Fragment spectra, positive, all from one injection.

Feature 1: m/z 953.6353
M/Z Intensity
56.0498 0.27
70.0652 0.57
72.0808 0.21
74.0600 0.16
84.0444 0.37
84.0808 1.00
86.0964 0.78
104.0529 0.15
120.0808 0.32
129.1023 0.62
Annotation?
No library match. No confident formula. By mass alone: 86.0964 C5H12N+, 84.0808 C5H10N+, 84.0444 C4H6NO+, 74.0600 C3H8NO+, 72.0808 C4H10N+, 70.0652 C4H8N+, 56.0498 C3H6N+. Observed at 5.5 min.

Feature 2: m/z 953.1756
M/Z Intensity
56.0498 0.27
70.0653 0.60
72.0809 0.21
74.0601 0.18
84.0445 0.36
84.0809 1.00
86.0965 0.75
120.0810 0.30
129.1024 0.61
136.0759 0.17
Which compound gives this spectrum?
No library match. No confident formula. By mass alone: 86.0965 C5H12N+, 84.0809 C5H10N+, 84.0445 C4H6NO+, 74.0601 C3H8NO+, 72.0809 C4H10N+, 70.0653 C4H8N+, 56.0498 C3H6N+. Observed at 5.5 min.

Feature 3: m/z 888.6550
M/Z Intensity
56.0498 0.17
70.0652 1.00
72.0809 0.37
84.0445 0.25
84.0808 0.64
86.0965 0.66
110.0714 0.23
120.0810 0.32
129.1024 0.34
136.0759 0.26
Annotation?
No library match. No confident formula. By mass alone: 110.0714 C5H8N3+, 86.0965 C5H12N+, 84.0808 C5H10N+, 84.0445 C4H6NO+, 72.0809 C4H10N+, 70.0652 C4H8N+, 56.0498 C3H6N+. Observed at 5.6 min.

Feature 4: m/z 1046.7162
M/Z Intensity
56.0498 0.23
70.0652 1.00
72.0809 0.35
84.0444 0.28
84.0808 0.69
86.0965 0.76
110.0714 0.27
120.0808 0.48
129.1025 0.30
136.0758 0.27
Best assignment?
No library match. No confident formula. By mass alone: 86.0965 C5H12N+, 84.0808 C5H10N+, 84.0444 C4H6NO+, 72.0809 C4H10N+, 70.0652 C4H8N+, 56.0498 C3H6N+. Observed at 5.6 min.

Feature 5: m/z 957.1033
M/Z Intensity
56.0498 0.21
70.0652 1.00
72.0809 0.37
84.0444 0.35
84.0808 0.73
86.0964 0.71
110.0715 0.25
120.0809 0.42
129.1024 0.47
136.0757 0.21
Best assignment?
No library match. No confident formula. By mass alone: 86.0964 C5H12N+, 84.0808 C5H10N+, 84.0444 C4H6NO+, 72.0809 C4H10N+, 70.0652 C4H8N+, 56.0498 C3H6N+. Observed at 5.6 min.

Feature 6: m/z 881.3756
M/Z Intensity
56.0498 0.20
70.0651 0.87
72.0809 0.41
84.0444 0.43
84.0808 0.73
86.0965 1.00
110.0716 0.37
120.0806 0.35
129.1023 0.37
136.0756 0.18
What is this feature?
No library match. No confident formula. By mass alone: 86.0965 C5H12N+, 84.0808 C5H10N+, 84.0444 C4H6NO+, 72.0809 C4H10N+, 70.0651 C4H8N+, 56.0498 C3H6N+. Observed at 5.6 min.

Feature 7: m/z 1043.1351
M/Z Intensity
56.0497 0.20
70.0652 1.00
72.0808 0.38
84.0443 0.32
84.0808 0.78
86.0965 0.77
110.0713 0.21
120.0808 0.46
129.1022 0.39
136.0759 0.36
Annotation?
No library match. No confident formula. By mass alone: 110.0713 C5H8N3+, 86.0965 C5H12N+, 84.0808 C5H10N+, 84.0443 C4H6NO+, 72.0808 C4H10N+, 70.0652 C4H8N+, 56.0497 C3H6N+. Observed at 5.6 min.

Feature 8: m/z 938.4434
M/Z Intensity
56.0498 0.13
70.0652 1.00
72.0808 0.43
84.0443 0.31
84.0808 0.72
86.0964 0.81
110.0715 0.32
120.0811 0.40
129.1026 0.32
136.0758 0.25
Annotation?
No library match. No confident formula. By mass alone: 86.0964 C5H12N+, 84.0808 C5H10N+, 84.0443 C4H6NO+, 72.0808 C4H10N+, 70.0652 C4H8N+, 56.0498 C3H6N+. Observed at 5.6 min.

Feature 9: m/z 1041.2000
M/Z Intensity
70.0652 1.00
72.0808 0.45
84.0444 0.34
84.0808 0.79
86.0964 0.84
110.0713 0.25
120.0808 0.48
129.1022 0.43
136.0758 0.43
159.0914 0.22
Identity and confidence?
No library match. No confident formula. By mass alone: 159.0914 C10H11N2+, 110.0713 C5H8N3+, 86.0964 C5H12N+, 84.0808 C5H10N+, 84.0444 C4H6NO+, 72.0808 C4H10N+, 70.0652 C4H8N+. Observed at 5.6 min.

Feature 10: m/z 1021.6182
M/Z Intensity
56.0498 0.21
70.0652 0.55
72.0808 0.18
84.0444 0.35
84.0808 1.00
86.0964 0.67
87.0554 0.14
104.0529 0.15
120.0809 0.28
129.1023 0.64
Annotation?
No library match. No confident formula. By mass alone: 87.0554 C3H7N2O+, 86.0964 C5H12N+, 84.0808 C5H10N+, 84.0444 C4H6NO+, 72.0808 C4H10N+, 70.0652 C4H8N+, 56.0498 C3H6N+. Observed at 5.6 min.

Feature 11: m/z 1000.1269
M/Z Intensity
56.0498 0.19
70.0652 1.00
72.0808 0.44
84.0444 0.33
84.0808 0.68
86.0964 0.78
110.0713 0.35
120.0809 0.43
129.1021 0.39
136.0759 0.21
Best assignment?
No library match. No confident formula. By mass alone: 110.0713 C5H8N3+, 86.0964 C5H12N+, 84.0808 C5H10N+, 84.0444 C4H6NO+, 72.0808 C4H10N+, 70.0652 C4H8N+, 56.0498 C3H6N+. Observed at 5.6 min.

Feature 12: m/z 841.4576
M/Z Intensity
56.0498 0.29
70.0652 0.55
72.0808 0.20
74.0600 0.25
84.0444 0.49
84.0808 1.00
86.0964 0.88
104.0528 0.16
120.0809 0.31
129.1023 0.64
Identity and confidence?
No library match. No confident formula. By mass alone: 86.0964 C5H12N+, 84.0808 C5H10N+, 84.0444 C4H6NO+, 74.0600 C3H8NO+, 72.0808 C4H10N+, 70.0652 C4H8N+, 56.0498 C3H6N+. Observed at 5.6 min.

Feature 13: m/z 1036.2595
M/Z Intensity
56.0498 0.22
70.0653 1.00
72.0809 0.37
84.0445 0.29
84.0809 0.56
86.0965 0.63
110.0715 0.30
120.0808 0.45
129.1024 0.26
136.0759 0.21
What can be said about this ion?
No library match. No confident formula. By mass alone: 86.0965 C5H12N+, 84.0809 C5H10N+, 84.0445 C4H6NO+, 72.0809 C4H10N+, 70.0653 C4H8N+, 56.0498 C3H6N+. Observed at 5.6 min.

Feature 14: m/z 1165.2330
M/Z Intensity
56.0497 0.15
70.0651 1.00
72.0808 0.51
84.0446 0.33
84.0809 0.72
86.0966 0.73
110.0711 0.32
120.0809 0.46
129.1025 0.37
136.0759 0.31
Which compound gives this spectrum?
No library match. No confident formula. By mass alone: 110.0711 C5H8N3+, 86.0966 C5H12N+, 84.0809 C5H10N+, 84.0446 C4H6NO+, 72.0808 C4H10N+, 70.0651 C4H8N+, 56.0497 C3H6N+. Observed at 5.6 min.

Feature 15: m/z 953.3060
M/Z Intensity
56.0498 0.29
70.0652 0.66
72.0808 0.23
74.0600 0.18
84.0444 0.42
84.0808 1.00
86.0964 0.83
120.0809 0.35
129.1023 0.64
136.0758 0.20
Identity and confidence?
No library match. No confident formula. By mass alone: 86.0964 C5H12N+, 84.0808 C5H10N+, 84.0444 C4H6NO+, 74.0600 C3H8NO+, 72.0808 C4H10N+, 70.0652 C4H8N+, 56.0498 C3H6N+. Observed at 5.6 min.

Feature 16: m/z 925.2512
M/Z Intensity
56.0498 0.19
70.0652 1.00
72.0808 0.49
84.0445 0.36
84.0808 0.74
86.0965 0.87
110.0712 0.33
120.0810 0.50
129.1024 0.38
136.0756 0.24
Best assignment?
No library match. No confident formula. By mass alone: 110.0712 C5H8N3+, 86.0965 C5H12N+, 84.0808 C5H10N+, 84.0445 C4H6NO+, 72.0808 C4H10N+, 70.0652 C4H8N+, 56.0498 C3H6N+. Observed at 5.6 min.

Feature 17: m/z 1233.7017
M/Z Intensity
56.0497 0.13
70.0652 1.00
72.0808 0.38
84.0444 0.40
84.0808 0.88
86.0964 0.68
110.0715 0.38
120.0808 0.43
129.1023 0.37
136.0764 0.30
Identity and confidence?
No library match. No confident formula. By mass alone: 86.0964 C5H12N+, 84.0808 C5H10N+, 84.0444 C4H6NO+, 72.0808 C4H10N+, 70.0652 C4H8N+, 56.0497 C3H6N+. Observed at 5.6 min.

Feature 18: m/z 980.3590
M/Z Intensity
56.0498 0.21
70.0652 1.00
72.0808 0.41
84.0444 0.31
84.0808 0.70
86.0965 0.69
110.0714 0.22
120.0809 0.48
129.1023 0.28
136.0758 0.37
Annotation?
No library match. No confident formula. By mass alone: 86.0965 C5H12N+, 84.0808 C5H10N+, 84.0444 C4H6NO+, 72.0808 C4H10N+, 70.0652 C4H8N+, 56.0498 C3H6N+. Observed at 5.6 min.

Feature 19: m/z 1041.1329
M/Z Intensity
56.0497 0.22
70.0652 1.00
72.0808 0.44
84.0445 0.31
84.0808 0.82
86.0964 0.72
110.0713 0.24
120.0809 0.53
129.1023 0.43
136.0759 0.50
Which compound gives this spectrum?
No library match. No confident formula. By mass alone: 110.0713 C5H8N3+, 86.0964 C5H12N+, 84.0808 C5H10N+, 84.0445 C4H6NO+, 72.0808 C4H10N+, 70.0652 C4H8N+, 56.0497 C3H6N+. Observed at 5.6 min.

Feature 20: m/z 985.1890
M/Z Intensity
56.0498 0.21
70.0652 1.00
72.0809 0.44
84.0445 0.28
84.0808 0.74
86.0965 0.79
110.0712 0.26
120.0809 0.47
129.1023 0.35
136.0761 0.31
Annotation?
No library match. No confident formula. By mass alone: 110.0712 C5H8N3+, 86.0965 C5H12N+, 84.0808 C5H10N+, 84.0445 C4H6NO+, 72.0809 C4H10N+, 70.0652 C4H8N+, 56.0498 C3H6N+. Observed at 5.7 min.

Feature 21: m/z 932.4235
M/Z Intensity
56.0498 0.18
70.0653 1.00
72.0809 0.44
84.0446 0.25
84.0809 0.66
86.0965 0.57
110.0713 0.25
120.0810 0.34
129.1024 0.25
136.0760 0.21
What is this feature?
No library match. No confident formula. By mass alone: 110.0713 C5H8N3+, 86.0965 C5H12N+, 84.0809 C5H10N+, 84.0446 C4H6NO+, 72.0809 C4H10N+, 70.0653 C4H8N+, 56.0498 C3H6N+. Observed at 5.7 min.

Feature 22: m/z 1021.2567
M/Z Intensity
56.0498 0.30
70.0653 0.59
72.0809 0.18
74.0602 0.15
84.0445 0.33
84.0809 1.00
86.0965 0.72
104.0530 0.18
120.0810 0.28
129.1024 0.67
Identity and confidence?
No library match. No confident formula. By mass alone: 86.0965 C5H12N+, 84.0809 C5H10N+, 84.0445 C4H6NO+, 74.0602 C3H8NO+, 72.0809 C4H10N+, 70.0653 C4H8N+, 56.0498 C3H6N+. Observed at 5.7 min.

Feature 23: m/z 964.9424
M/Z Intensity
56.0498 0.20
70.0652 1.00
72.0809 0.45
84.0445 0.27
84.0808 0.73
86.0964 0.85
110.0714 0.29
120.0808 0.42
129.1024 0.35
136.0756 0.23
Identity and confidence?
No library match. No confident formula. By mass alone: 110.0714 C5H8N3+, 86.0964 C5H12N+, 84.0808 C5H10N+, 84.0445 C4H6NO+, 72.0809 C4H10N+, 70.0652 C4H8N+, 56.0498 C3H6N+. Observed at 5.7 min.

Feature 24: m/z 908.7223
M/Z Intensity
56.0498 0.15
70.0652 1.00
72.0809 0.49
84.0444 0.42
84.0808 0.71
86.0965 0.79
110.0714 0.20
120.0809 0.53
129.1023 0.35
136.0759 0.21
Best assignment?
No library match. No confident formula. By mass alone: 110.0714 C5H8N3+, 86.0965 C5H12N+, 84.0808 C5H10N+, 84.0444 C4H6NO+, 72.0809 C4H10N+, 70.0652 C4H8N+, 56.0498 C3H6N+. Observed at 5.7 min.

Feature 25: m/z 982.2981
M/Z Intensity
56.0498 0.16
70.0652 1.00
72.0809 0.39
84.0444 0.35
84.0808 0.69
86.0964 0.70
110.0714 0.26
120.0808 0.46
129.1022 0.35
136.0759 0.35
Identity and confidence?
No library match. No confident formula. By mass alone: 86.0964 C5H12N+, 84.0808 C5H10N+, 84.0444 C4H6NO+, 72.0809 C4H10N+, 70.0652 C4H8N+, 56.0498 C3H6N+. Observed at 5.7 min.

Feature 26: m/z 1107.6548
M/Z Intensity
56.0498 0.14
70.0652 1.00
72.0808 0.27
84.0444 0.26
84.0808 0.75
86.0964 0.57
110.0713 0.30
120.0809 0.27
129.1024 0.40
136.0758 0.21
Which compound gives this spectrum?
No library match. No confident formula. By mass alone: 110.0713 C5H8N3+, 86.0964 C5H12N+, 84.0808 C5H10N+, 84.0444 C4H6NO+, 72.0808 C4H10N+, 70.0652 C4H8N+, 56.0498 C3H6N+. Observed at 5.7 min.

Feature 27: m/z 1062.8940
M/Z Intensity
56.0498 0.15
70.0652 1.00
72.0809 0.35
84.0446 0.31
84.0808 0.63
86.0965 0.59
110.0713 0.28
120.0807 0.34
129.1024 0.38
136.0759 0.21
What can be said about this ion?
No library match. No confident formula. By mass alone: 110.0713 C5H8N3+, 86.0965 C5H12N+, 84.0808 C5H10N+, 84.0446 C4H6NO+, 72.0809 C4H10N+, 70.0652 C4H8N+, 56.0498 C3H6N+. Observed at 5.7 min.

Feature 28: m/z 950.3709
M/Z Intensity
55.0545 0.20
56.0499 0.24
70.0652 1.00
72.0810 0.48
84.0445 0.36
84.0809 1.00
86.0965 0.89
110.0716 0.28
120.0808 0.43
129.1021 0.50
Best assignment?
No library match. No confident formula. By mass alone: 86.0965 C5H12N+, 84.0809 C5H10N+, 84.0445 C4H6NO+, 72.0810 C4H10N+, 70.0652 C4H8N+, 56.0499 C3H6N+, 55.0545 C4H7+. Observed at 5.7 min.

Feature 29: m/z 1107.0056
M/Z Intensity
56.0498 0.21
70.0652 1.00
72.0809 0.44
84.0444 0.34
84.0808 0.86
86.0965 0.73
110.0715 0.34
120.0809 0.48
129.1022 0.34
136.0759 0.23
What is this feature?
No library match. No confident formula. By mass alone: 86.0965 C5H12N+, 84.0808 C5H10N+, 84.0444 C4H6NO+, 72.0809 C4H10N+, 70.0652 C4H8N+, 56.0498 C3H6N+. Observed at 5.7 min.

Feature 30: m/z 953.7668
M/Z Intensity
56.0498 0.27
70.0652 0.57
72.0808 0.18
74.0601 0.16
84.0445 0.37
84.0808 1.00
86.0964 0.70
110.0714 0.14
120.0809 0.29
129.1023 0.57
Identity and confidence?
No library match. No confident formula. By mass alone: 110.0714 C5H8N3+, 86.0964 C5H12N+, 84.0808 C5H10N+, 84.0445 C4H6NO+, 74.0601 C3H8NO+, 72.0808 C4H10N+, 70.0652 C4H8N+, 56.0498 C3H6N+. Observed at 5.7 min.

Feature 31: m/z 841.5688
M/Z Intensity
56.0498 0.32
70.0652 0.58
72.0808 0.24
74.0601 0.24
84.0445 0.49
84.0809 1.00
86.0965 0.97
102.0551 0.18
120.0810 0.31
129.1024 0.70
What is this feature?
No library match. No confident formula. By mass alone: 102.0551 C4H8NO2+, 86.0965 C5H12N+, 84.0809 C5H10N+, 84.0445 C4H6NO+, 74.0601 C3H8NO+, 72.0808 C4H10N+, 70.0652 C4H8N+, 56.0498 C3H6N+. Observed at 5.7 min.

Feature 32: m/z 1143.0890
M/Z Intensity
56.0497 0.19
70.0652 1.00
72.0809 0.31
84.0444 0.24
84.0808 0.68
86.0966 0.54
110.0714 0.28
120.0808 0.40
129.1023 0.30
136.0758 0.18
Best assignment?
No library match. No confident formula. By mass alone: 86.0966 C5H12N+, 84.0808 C5H10N+, 84.0444 C4H6NO+, 72.0809 C4H10N+, 70.0652 C4H8N+, 56.0497 C3H6N+. Observed at 5.7 min.

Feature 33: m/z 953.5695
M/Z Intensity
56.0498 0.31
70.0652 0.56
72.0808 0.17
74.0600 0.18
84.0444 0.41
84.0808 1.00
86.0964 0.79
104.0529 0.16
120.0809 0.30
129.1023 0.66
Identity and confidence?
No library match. No confident formula. By mass alone: 86.0964 C5H12N+, 84.0808 C5H10N+, 84.0444 C4H6NO+, 74.0600 C3H8NO+, 72.0808 C4H10N+, 70.0652 C4H8N+, 56.0498 C3H6N+. Observed at 5.7 min.

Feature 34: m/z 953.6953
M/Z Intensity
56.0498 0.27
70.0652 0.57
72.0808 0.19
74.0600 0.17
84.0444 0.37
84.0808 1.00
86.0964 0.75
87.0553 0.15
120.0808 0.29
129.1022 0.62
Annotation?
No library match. No confident formula. By mass alone: 87.0553 C3H7N2O+, 86.0964 C5H12N+, 84.0808 C5H10N+, 84.0444 C4H6NO+, 74.0600 C3H8NO+, 72.0808 C4H10N+, 70.0652 C4H8N+, 56.0498 C3H6N+. Observed at 5.7 min.

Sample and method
Species: Mus musculus
Acquired on: Q Exactive
Study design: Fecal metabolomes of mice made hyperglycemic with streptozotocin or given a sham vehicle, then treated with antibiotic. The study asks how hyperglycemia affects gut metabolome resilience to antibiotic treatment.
Material: feces
Method: Q Exactive
Strain: C57BL/6J
Study: Hyperglycemic Gut Antibiotic Resilience
